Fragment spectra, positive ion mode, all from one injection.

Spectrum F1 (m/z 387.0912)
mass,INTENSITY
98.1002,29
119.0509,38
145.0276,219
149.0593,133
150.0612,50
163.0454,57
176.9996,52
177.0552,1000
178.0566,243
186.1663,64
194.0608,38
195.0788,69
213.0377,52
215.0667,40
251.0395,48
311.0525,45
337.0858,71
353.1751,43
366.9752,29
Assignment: Likely formula C16H18O11 ([M+H]+, ion C16H19O11+). A better scan would help confirm this. RT = 1.6 min.
Peaks:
m/z 145.0276 C9H5O2+
m/z 149.0593 C9H9O2+
m/z 177.0552 C10H9O3+
m/z 195.0788 C14H11O+
m/z 213.0377 C9H9O6+
m/z 251.0395 C8H11O9+
Ranked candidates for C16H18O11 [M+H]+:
O-Feruloylgalactaric acid, COc1cc(C=CC(=O)OC(C(=O)O)C(O)C(O)C(O)C(=O)O)ccc1O, p=0.26
not listed, p=0.74

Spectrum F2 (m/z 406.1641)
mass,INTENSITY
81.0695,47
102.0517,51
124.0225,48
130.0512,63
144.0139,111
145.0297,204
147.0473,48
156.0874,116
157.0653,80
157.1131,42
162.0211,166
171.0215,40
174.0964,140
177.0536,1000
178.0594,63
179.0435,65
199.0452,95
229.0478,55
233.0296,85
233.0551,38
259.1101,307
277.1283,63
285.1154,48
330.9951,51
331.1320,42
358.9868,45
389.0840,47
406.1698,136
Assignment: Tentative composition C24H24NO5+. A better scan would help confirm this. RT = 1.6 min.
Peaks:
m/z 81.0695 C6H9+
m/z 124.0225 C2H6NO5+
m/z 157.0653 C11H9O+
m/z 177.0536 C10H9O3+
m/z 229.0478 C13H9O4+
m/z 259.1101 C19H15O+
m/z 331.1320 C22H19O3+

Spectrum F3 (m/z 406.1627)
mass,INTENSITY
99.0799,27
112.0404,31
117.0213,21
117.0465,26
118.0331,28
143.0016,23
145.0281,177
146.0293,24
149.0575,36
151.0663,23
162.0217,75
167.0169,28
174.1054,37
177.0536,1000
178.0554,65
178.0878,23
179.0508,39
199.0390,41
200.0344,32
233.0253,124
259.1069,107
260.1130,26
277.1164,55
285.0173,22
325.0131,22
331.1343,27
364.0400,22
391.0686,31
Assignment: Tentative composition C24H24NO5+. A better scan would help confirm this. RT = 1.6 min.
Peaks:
m/z 145.0281 C9H5O2+
m/z 177.0536 C10H9O3+
m/z 199.0390 C12H7O3+

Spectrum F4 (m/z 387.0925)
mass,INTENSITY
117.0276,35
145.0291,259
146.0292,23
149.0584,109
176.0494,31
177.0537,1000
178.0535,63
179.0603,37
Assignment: Likely formula C16H18O11 ([M+H]+, ion C16H19O11+). A better scan would help confirm this. RT = 1.6 min.
Peaks:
m/z 145.0291 C9H5O2+
m/z 149.0584 C9H9O2+
m/z 177.0537 C10H9O3+
Ranked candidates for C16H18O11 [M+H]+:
O-Feruloylgalactaric acid, COc1cc(C=CC(=O)OC(C(=O)O)C(O)C(O)C(O)C(=O)O)ccc1O, p=0.26
not listed, p=0.74

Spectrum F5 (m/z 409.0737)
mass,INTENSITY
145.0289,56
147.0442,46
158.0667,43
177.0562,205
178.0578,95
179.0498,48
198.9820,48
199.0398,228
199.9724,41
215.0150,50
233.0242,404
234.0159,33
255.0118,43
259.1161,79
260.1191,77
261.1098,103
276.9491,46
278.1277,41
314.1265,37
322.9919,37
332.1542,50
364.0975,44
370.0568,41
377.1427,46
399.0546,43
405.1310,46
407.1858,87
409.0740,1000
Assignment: Tentative composition C16H18NaO11+. RT = 1.7 min.
Peaks:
m/z 145.0289 C9H5O2+
m/z 147.0442 C9H7O2+
m/z 179.0498 C13H7O+
m/z 199.0398 C12H7O3+
m/z 215.0150 C6H8NaO7+
m/z 409.0740 C16H18NaO11+ (precursor)
Ranked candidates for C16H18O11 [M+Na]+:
O-Feruloylgalactaric acid, COc1cc(C=CC(=O)OC(C(=O)O)C(O)C(O)C(O)C(=O)O)ccc1O, p=0.20
not listed, p=0.80

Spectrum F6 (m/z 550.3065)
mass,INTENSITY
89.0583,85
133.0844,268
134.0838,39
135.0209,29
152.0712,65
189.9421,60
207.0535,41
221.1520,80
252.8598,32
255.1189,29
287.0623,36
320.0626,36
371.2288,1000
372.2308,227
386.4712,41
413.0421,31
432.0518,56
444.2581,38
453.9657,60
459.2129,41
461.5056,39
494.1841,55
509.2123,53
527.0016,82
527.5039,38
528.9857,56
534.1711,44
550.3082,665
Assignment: Composition C22H48NO14+; not identified further. Likely class: Organooxygen compounds. A better scan would help confirm this. RT = 1.7 min.
Peaks:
m/z 89.0583 C4H9O2+
m/z 133.0844 C6H13O3+
m/z 152.0712 C8H10NO2+
m/z 221.1520 C14H21O2+
m/z 550.3082 C22H48NO14+ (precursor)

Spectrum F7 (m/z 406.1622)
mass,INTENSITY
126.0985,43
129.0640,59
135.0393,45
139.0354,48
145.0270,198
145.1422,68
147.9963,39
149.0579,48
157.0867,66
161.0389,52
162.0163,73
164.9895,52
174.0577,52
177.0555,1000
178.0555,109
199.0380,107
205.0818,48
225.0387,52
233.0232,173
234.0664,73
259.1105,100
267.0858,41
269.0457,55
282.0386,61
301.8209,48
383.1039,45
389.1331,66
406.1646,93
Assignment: Tentative composition C24H24NO5+. A better scan would help confirm this. RT = 1.7 min.
Peaks:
m/z 145.0270 C9H5O2+
m/z 149.0579 C9H9O2+
m/z 157.0867 C8H13O3+
m/z 177.0555 C10H9O3+
m/z 199.0380 C12H7O3+
m/z 259.1105 C19H15O+
m/z 269.0457 C15H9O5+
m/z 282.0386 C15H8NO5+
m/z 389.1331 C24H21O5+
m/z 406.1646 C24H24NO5+ (precursor)

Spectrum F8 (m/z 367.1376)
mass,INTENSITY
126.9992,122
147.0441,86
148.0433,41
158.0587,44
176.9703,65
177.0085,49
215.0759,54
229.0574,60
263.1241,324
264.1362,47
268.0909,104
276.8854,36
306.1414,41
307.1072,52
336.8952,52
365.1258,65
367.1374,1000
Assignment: Likely formula C16H24O8 ([M+Na]+, ion C16H24NaO8+). A better scan would help confirm this. RT = 1.8 min.
Peaks:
m/z 126.9992 C3H4NaO4+
m/z 147.0441 C9H7O2+
m/z 215.0759 C6H15O8+
m/z 263.1241 C13H20NaO4+
m/z 367.1374 C16H24NaO8+ (precursor)

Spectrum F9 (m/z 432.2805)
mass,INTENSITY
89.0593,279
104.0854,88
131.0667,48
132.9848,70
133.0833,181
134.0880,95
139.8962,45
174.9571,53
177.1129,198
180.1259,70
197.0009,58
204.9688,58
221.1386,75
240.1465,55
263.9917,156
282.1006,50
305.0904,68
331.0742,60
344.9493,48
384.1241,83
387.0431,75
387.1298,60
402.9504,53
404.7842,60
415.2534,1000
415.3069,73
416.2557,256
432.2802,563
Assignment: [M+NH4]+ of C18H38O10, probably Nonaethylene glycol, OCCOCCOCCOCCOCCOCCOCCOCCOCCO. A better scan would help confirm this. RT = 2.0 min.
Peaks:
m/z 89.0593 C4H9O2+ from *CCOCCO
m/z 221.1386 C10H21O5+ from *CCOCCOCCOCCOCCO
m/z 415.2534 C18H39O10+
m/z 432.2802 C18H42NO10+ (precursor)
Ranked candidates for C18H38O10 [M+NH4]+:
Nonaethylene glycol, OCCOCCOCCOCCOCCOCCOCCOCCOCCO, p=0.81
not listed, p=0.19

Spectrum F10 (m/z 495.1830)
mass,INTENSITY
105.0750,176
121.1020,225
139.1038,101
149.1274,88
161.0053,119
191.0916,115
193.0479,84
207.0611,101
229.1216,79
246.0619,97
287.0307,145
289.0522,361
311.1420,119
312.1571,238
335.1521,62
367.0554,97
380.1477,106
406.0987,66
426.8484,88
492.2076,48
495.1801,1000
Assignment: Tentative composition C24H31O11+. A better scan would help confirm this. RT = 2.2 min.
Peaks:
m/z 121.1020 C9H13+
m/z 191.0916 C8H15O5+
m/z 193.0479 C10H9O4+
m/z 229.1216 C15H17O2+
m/z 289.0522 C11H13O9+
m/z 311.1420 C23H19O+
m/z 495.1801 C24H31O11+ (precursor)

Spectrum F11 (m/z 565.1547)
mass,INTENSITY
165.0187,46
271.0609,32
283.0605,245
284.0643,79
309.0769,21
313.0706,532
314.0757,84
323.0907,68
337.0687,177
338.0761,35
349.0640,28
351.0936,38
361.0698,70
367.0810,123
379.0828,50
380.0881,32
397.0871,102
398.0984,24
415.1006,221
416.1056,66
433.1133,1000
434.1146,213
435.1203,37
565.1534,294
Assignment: [M+H]+ of C26H28O14; a weak lead is O=c1cc(-c2ccc(O)cc2)oc2c(C3OC(CO)C(O)C(O)C3OC3OC(CO)C(O)C3O)c(O)cc(O)c12 or something close to it. Likely class: Flavonoids. RT = 2.2 min.
Peaks:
m/z 165.0187 C8H5O4+
m/z 283.0605 C16H11O5+
m/z 313.0706 C17H13O6+
m/z 323.0907 C19H15O5+
m/z 337.0687 C19H13O6+
m/z 367.0810 C20H15O7+
m/z 379.0828 C14H19O12+
m/z 397.0871 C21H17O8+
m/z 415.1006 C21H19O9+
m/z 433.1133 C21H21O10+
m/z 565.1534 C26H29O14+ (precursor)
Ranked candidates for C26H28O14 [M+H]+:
Isovitexin 2''-O-arabinoside, O=c1cc(-c2ccc(O)cc2)oc2cc(O)c(C3OC(CO)C(O)C(O)C3OC3OCC(O)C(O)C3O)c(O)c12, p=0.10
O=c1cc(-c2ccc(O)cc2)oc2c(C3OC(CO)C(O)C(O)C3OC3OCC(O)C(O)C3O)c(O)cc(O)c12, p=0.06
O=c1cc(-c2ccc(O)cc2)oc2c(C3OC(CO)C(O)C(O)C3OC3OC(CO)C(O)C3O)c(O)cc(O)c12, p=0.04
not listed, p=0.80

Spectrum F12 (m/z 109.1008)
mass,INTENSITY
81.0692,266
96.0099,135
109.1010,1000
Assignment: Tentative composition C8H13+. A better scan would help confirm this. RT = 2.2 min.
Peaks:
m/z 81.0692 C6H9+
m/z 109.1010 C8H13+ (precursor)

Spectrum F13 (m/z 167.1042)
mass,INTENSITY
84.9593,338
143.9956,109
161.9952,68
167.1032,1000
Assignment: Likely siloxane background ion. A better scan would help confirm this. RT = 2.2 min

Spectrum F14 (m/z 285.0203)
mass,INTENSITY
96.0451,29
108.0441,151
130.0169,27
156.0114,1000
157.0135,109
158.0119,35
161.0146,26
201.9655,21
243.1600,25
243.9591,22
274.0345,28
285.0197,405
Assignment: [M+H]+ of C10H9ClN4O2S, probably Sulfachloropyridazine, Nc1ccc(S(=O)(=O)Nc2ccc(Cl)nn2)cc1. Likely class: Benzene and substituted derivatives. RT = 2.2 min.
Peaks:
m/z 108.0441 C6H6NO+
m/z 156.0114 C6H6NO2S+ from *S(=O)(=O)c1ccc(N)cc1
m/z 285.0197 C10H10ClN4O2S+ (precursor)
Ranked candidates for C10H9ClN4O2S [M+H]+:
Sulfachloropyridazine, Nc1ccc(S(=O)(=O)Nc2ccc(Cl)nn2)cc1, p=0.88
Sulfaclozine, Nc1ccc(S(=O)(=O)Nc2cncc(Cl)n2)cc1, p=0.04
not listed, p=0.08

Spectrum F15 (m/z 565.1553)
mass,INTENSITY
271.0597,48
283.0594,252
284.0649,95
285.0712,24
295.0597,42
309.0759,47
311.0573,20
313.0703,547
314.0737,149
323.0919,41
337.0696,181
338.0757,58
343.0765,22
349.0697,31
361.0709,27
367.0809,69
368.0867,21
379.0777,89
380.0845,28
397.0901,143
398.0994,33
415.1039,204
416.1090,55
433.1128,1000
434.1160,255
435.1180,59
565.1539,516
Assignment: [M+H]+ of C26H28O14; a weak lead is O=c1cc(-c2ccc(O)cc2)oc2c(C3OC(CO)C(O)C(O)C3OC3OC(CO)C(O)C3O)c(O)cc(O)c12 or something close to it. Likely class: Flavonoids. RT = 2.2 min.
Peaks:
m/z 271.0597 C15H11O5+
m/z 283.0594 C16H11O5+
m/z 295.0597 C17H11O5+
m/z 309.0759 C18H13O5+
m/z 313.0703 C17H13O6+
m/z 323.0919 C19H15O5+
m/z 337.0696 C19H13O6+
m/z 367.0809 C20H15O7+
m/z 397.0901 C21H17O8+
m/z 433.1128 C21H21O10+
m/z 565.1539 C26H29O14+ (precursor)
Ranked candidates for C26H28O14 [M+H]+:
Isovitexin 2''-O-arabinoside, O=c1cc(-c2ccc(O)cc2)oc2cc(O)c(C3OC(CO)C(O)C(O)C3OC3OCC(O)C(O)C3O)c(O)c12, p=0.10
O=c1cc(-c2ccc(O)cc2)oc2c(C3OC(CO)C(O)C(O)C3OC3OCC(O)C(O)C3O)c(O)cc(O)c12, p=0.06
O=c1cc(-c2ccc(O)cc2)oc2c(C3OC(CO)C(O)C(O)C3OC3OC(CO)C(O)C3O)c(O)cc(O)c12, p=0.04
not listed, p=0.80

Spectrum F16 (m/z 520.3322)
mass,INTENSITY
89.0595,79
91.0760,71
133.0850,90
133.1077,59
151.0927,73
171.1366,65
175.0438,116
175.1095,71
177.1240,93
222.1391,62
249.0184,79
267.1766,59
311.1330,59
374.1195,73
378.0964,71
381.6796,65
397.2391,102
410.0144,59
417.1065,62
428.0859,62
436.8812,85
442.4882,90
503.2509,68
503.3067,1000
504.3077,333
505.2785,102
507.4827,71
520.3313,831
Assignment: [M+NH4]+ of C22H46O12, probably undecaethylene glycol, OCCOCCOCCOCCOCCOCCOCCOCCOCCOCCOCCO. A better scan would help confirm this. RT = 2.3 min.
Peaks:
m/z 89.0595 C4H9O2+ from *CCOCCO
m/z 91.0760 C4H11O2+ from *CCOCCO
m/z 133.0850 C6H13O3+ from *CCOCCOCCO
m/z 171.1366 C10H19O2+
m/z 175.1095 C12H15O+
m/z 267.1766 C12H27O6+ from *CCOCCOCCOCCOCCOCCO
m/z 503.3067 C22H47O12+
m/z 520.3313 C22H50NO12+ (precursor)
Ranked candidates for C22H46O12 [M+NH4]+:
undecaethylene glycol, OCCOCCOCCOCCOCCOCCOCCOCCOCCOCCOCCO, p=0.74
not listed, p=0.26

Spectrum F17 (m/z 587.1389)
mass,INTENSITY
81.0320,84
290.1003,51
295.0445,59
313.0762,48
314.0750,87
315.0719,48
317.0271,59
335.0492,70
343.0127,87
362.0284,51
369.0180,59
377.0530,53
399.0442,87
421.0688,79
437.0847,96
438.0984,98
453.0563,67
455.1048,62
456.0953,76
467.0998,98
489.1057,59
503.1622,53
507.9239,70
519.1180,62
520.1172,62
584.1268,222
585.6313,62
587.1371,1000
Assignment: Tentative composition C26H28NaO14+. RT = 2.3 min.
Peaks:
m/z 295.0445 C13H11O8+
m/z 313.0762 C10H17O11+
m/z 315.0719 C13H15O9+
m/z 335.0492 C17H12NaO6+
m/z 369.0180 C16H10NaO9+
m/z 467.0998 C24H19O10+
m/z 489.1057 C23H21O12+
m/z 587.1371 C26H28NaO14+ (precursor)
Ranked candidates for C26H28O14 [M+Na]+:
O=c1cc(-c2ccc(O)cc2)oc2c(C3OC(CO)C(OC4OCC(O)C(O)C4O)C(O)C3O)c(O)cc(O)c12, p=0.04
O=c1cc(-c2ccc(O)cc2)oc2c(C3OC(CO)C(O)C(O)C3OC3OC(CO)C(O)C3O)c(O)cc(O)c12, p=0.04
O=c1cc(-c2ccc(O)cc2)oc2c(C3OC(CO)C(O)C(O)C3OC3OCC(O)C(O)C3O)c(O)cc(O)c12, p=0.03
not listed, p=0.89

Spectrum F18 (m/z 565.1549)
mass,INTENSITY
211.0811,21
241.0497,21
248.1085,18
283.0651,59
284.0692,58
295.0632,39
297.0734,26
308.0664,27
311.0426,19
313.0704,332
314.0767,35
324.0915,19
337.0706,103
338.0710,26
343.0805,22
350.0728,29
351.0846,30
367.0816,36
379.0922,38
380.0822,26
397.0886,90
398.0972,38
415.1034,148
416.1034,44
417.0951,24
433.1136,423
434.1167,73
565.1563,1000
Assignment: [M+H]+ of C26H28O14; a weak lead is O=c1cc(-c2ccc(O)cc2)oc2c(C3OC(CO)C(O)C(O)C3OC3OC(CO)C(O)C3O)c(O)cc(O)c12 or something close to it. Likely class: Flavonoids. RT = 2.3 min.
Peaks:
m/z 211.0811 C7H15O7+
m/z 241.0497 C14H9O4+
m/z 283.0651 C9H15O10+
m/z 295.0632 C10H15O10+
m/z 297.0734 C17H13O5+
m/z 311.0426 C6H15O14+
m/z 313.0704 C17H13O6+
m/z 337.0706 C19H13O6+
m/z 343.0805 C18H15O7+
m/z 351.0846 C20H15O6+
m/z 367.0816 C20H15O7+
m/z 397.0886 C21H17O8+
m/z 417.0951 C24H17O7+
m/z 433.1136 C21H21O10+
m/z 565.1563 C26H29O14+ (precursor)
Ranked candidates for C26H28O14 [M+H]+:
Isovitexin 2''-O-arabinoside, O=c1cc(-c2ccc(O)cc2)oc2cc(O)c(C3OC(CO)C(O)C(O)C3OC3OCC(O)C(O)C3O)c(O)c12, p=0.10
O=c1cc(-c2ccc(O)cc2)oc2c(C3OC(CO)C(O)C(O)C3OC3OCC(O)C(O)C3O)c(O)cc(O)c12, p=0.06
O=c1cc(-c2ccc(O)cc2)oc2c(C3OC(CO)C(O)C(O)C3OC3OC(CO)C(O)C3O)c(O)cc(O)c12, p=0.04
not listed, p=0.80

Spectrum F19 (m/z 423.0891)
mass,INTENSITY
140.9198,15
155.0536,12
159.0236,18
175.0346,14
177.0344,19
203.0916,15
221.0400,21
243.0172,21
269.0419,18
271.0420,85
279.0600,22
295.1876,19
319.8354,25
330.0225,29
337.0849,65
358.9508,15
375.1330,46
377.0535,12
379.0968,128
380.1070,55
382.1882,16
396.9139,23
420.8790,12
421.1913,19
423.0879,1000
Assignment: Tentative composition C17H20NaO11+. RT = 2.4 min.
Peaks:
m/z 155.0536 C4H11O6+
m/z 175.0346 C8H8NaO3+
m/z 203.0916 C9H15O5+
m/z 221.0400 C9H10NaO5+
m/z 337.0849 C14H18NaO8+
m/z 379.0968 C16H20NaO9+
m/z 423.0879 C17H20NaO11+ (precursor)

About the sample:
Species: Citrus sinensis
Acquired on: maXis 4G
Sample metadata: material: leaf; extract: ethanol (100%)
Dataset: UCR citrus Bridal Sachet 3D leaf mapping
